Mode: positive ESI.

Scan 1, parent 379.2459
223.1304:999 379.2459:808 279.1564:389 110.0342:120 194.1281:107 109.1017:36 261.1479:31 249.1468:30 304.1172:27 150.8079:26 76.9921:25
Likely formula C20H36O5 ([M+Na]+, ion C20H36NaO5+). RT 5.2 min.
Peaks:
- m/z 223.1304 C11H20NaO3+
- m/z 279.1564 C14H24NaO4+
- m/z 379.2459 precursor

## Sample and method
Sample origin: Plumeria rubra
Instrument: Q Exactive
Extract: ethyl acetate (100%)
Method: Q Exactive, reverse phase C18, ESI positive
Material: leaves
Project: sdiv ecometabolomics toydataset
MassIVE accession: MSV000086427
